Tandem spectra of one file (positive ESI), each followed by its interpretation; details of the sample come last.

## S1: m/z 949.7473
359.295 999 C24H39O2+
360.298 275
341.283 266 C24H37O+
323.273 191 C24H35+
324.276 74
195.137 66 C12H19O2+
342.288 60
475.379 59 C30H51O4+
149.132 56 C11H17+
135.116 56 C10H15+
163.148 48 C12H19+
361.298 48
476.379 47
Best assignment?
Ion formula probably C60H101O8+. Retention time: 11.2 min.
Ranked candidates for C60H100O8 [M+H]+: CC(OCC1CCC(COC(C)OC(=O)CCC(C)C2CCC3C4CCC5CC(O)CCC5(C)C4CCC23C)CC1)OC(=O)CCC(C)C1CCC2C3CCC4CC(O)CCC4(C)C3CCC12C, p=20%; something else, p=80%

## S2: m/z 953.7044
357.279 999 C24H37O2+
358.282 223
459.345 180 C29H47O4+
477.356 76 C29H49O5+
339.266 73 C24H35O+
359.284 56
499.340 49 C31H47O5+
460.348 46
357.324 44
Best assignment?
Ion formula probably C58H97O10+. Another ion of the same compound would help confirm this. Retention time: 9.1 min.

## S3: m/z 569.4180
569.416 999 C34H58NaO5+ precursor
341.209 355 C20H30NaO3+
476.361 132
342.210 104
119.087 78
477.360 76 C29H49O5+ (C5H9Na lost)
263.237 60 C18H31O+
143.084 58
133.102 58 C10H13+
159.117 54 C12H15+
171.113 54
157.101 53 C12H13+
183.116 50 C14H15+
131.086 49 C10H11+
176.157 49
185.134 48
338.261 47
263.173 46
135.117 45 C10H15+
174.133 45
145.099 45
170.107 44
313.266 44
175.147 43
550.517 40
173.133 40 C13H17+
199.150 39
282.288 37
Which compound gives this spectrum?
Ion formula probably C34H58NaO5+. Retention time: 11.4 min.

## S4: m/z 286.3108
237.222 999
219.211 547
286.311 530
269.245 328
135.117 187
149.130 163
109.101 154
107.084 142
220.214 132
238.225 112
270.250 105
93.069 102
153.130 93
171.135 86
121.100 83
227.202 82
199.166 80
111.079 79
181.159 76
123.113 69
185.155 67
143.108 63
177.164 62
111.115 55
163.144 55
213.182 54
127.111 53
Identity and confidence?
Unknown. Retention time: 8.5 min.

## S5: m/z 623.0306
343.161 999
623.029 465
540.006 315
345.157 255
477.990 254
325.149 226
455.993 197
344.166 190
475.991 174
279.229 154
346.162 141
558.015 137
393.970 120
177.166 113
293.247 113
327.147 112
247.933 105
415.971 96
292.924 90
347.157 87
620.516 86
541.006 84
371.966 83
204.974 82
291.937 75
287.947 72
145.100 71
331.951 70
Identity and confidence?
Unknown. Retention time: 9.7 min.

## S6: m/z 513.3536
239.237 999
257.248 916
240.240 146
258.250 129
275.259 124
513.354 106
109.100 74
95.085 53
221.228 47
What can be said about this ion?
Fragments with one fitting formula: 95.085 C7H11+. Ranked ion formulas (unconfirmed): C27H49N2O7+ (62% of fragment height). Retention time: 10.0 min.

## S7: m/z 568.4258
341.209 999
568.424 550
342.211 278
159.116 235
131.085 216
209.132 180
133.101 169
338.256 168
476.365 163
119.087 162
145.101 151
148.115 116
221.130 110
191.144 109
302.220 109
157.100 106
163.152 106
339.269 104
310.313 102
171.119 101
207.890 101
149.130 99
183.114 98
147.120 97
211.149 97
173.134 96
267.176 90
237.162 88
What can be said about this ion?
Fragments with one fitting formula: 159.116 C12H15+, 157.100 C12H13+, 145.101 C11H13+, 133.101 C10H13+, 131.085 C10H11+. Retention time: 11.4 min.

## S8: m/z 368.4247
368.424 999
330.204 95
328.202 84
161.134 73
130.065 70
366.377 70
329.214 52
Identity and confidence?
Ion formula probably C25H54N+. Retention time: 11.5 min.

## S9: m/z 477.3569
357.278 999 C24H37O2+
358.282 298
161.132 146 C12H17+
195.138 132 C12H19O2+
135.116 125 C10H15+
147.120 110
201.163 106 C15H21+
109.101 106 C8H13+
163.149 100 C12H19+
191.178 91
247.169 89 C16H23O2+
339.268 86
215.181 82
221.151 79
211.152 75
203.179 74 C15H23+
149.133 73 C11H17+
166.089 73
275.195 70
136.122 69
121.099 68
187.147 67
205.130 67
133.102 65 C10H13+
359.286 65
107.084 65
321.257 64
159.115 62
Annotation?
Likely formula C29H48O5 ([M+H]+, ion C29H49O5+). Likely class: Steroids and steroid derivatives. Retention time: 9.1 min.
Ranked candidates for C29H48O5 [M+H]+: CC(C)CC(=O)OC1CCC2(C)C(CCC3C2CC(O)C2(C)C(C(C)CCC(=O)O)CCC32)C1 (in silico), p=7%; CC(CCC(=O)O)C1CCC2C3CCC4CC(OC(=O)C(C)(C)C)CCC4(C)C3CC(O)C12C, p=6%; CC(CCC(=O)OC1CCCCO1)C1CCC2C3CCC4CC(O)CCC4(C)C3CC(O)C12C, p=5%; CCC(C)C(=O)OC1CCC2(C)C(CCC3C2CC(O)C2(C)C(C(C)CCC(=O)O)CCC32)C1 (in silico), p=3%; something else, p=79%

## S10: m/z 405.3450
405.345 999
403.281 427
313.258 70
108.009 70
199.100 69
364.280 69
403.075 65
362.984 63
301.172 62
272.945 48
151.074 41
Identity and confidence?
Ion formula probably C23H46N2NaO2+. Another ion of the same compound would help confirm this. Retention time: 8.9 min.

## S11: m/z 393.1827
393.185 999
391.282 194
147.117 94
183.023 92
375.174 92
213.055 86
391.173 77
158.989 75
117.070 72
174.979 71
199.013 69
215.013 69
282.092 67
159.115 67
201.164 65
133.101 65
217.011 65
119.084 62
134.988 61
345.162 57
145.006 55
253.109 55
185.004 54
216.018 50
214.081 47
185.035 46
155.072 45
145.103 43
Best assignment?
Fragments with one fitting formula: 147.117 C11H15+, 133.101 C10H13+, 117.070 C9H9+. Retention time: 9.8 min.

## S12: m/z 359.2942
359.294 999 C24H39O2+ precursor
297.279 449
149.131 366
135.116 324 C10H15+
341.282 312 C24H37O+ (H2O lost)
265.252 274 C18H33O+ (C6H6O lost)
121.101 259 C9H13+
323.274 243 C24H35+ (2 H2O lost)
107.085 238 C8H11+
177.164 238 C13H21+
163.147 217
161.135 214
147.115 176
189.162 171
195.138 158 C12H19O2+
237.221 152 C16H29O+
151.111 123 C10H15O+
247.241 119 C18H31+
203.175 116
185.157 114
181.121 113 C11H17O2+
263.198 113
93.069 111 C7H9+
264.207 106 C17H28O2+•
150.137 104
223.169 104 C14H23O2+
109.102 103 C8H13+
342.282 102
Which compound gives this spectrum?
The ion is C24H39O2+. Retention time: 10.8 min.

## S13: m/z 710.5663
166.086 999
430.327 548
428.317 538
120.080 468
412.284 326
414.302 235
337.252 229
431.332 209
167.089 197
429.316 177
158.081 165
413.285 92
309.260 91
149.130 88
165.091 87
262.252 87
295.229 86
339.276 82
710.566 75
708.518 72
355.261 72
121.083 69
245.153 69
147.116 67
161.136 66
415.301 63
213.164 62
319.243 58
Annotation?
Fragments with one fitting formula: 147.116 C11H15+, 120.080 C8H10N+. Often a marker: 120.080 (phenylalanine immonium); isomers are possible. Retention time: 11.6 min.

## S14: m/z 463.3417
357.278 999 C24H37O2+
358.282 342
165.091 337 C10H13O2+
147.115 112
221.156 95
161.132 86 C12H17+
149.132 80 C11H17+
215.178 80 C16H23+
261.183 79 C17H25O2+
243.205 76
417.206 70
135.117 69 C10H15+
427.362 67
247.172 66
188.072 64
181.122 63 C11H17O2+
343.160 60
149.095 60 C10H13O+
175.150 60
295.239 51
195.138 51 C12H19O2+
321.256 51
339.268 51
109.102 49 C8H13+
283.174 48
177.121 47
121.101 47 C9H13+
427.327 47
Which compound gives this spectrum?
Likely formula C28H46O5 ([M+H]+, ion C28H47O5+). Likely class: Steroids and steroid derivatives. Retention time: 8.6 min.
Ranked candidates for C28H46O5 [M+H]+: CC(C)C(=O)OC1CCC2(C)C(CCC3C2CC(O)C2(C)C(C(C)CCC(=O)O)CCC32)C1, p=40%; something else, p=60%

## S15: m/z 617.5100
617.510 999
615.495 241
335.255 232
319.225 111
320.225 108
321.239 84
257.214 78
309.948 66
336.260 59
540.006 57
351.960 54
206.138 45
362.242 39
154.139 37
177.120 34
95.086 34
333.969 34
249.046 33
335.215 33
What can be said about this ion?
Ion formula probably C37H70NaO5+. Retention time: 11.3 min.

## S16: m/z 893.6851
359.294 999 C24H39O2+
360.296 403
421.291 210 C32H37+
341.283 190 C24H37O+
447.346 164 C28H47O4+
323.273 151 C24H35+
149.132 133 C11H17+
163.149 112 C12H19+
422.294 110 C32H38+•
495.382 99 C33H51O3+
195.137 94 C12H19O2+
342.290 64
204.086 63
361.299 60
448.352 60
324.275 56
209.154 51 C13H21O2+
223.170 51 C14H23O2+
151.111 49 C10H15O+
135.118 48
263.201 46 C17H27O2+
496.387 44
245.223 44
Best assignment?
Ion formula probably C56H93O8+. Retention time: 10.4 min.
Ranked candidates for C28H46O4 [2M+H]+: C=COCCOC1CC2C(CCC3CCCCC32C)C2CCC(C(C)CCC(=O)O)C12C, p=18%; CC(C)C(=O)OC1CCC2(C)C(CCC3C2CCC2(C)C(C(C)CCC(=O)O)CCC32)C1, p=7%; something else, p=75%

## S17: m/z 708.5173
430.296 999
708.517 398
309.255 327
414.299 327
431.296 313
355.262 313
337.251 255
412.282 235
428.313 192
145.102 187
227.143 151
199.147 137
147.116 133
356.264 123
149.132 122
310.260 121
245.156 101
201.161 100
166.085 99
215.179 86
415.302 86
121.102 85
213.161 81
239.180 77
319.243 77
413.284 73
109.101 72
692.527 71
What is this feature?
Fragments with one fitting formula: 149.132 C11H17+, 147.116 C11H15+, 145.102 C11H13+, 121.102 C9H13+, 109.101 C8H13+. Retention time: 11.5 min.

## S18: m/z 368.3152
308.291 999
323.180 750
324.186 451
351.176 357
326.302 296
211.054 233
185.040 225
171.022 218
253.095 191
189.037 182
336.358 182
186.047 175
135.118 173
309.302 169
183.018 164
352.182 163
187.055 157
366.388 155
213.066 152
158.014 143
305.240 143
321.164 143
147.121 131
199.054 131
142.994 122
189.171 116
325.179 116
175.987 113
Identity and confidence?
The ion is C22H42NO3+. This scan alone may not settle the call. Some main peaks are unassigned, so the spectrum may be mixed. Retention time: 9.8 min.

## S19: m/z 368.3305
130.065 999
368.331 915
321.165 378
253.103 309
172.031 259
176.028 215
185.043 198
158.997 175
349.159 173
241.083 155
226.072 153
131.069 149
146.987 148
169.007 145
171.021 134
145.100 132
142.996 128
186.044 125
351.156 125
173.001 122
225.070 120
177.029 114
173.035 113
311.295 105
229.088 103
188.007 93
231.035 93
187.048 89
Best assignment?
Fragments with one fitting formula: 130.065 C9H8N+. Often a marker: 130.065 (indole methylene); isomers are possible. Retention time: 9.2 min.

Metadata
Species: Homo sapiens
Mass spectrometer: maXis
Study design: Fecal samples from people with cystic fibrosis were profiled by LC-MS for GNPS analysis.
Material: feces
Clinical group: cystic fibrosis
Dataset: CF Fecal study
MassIVE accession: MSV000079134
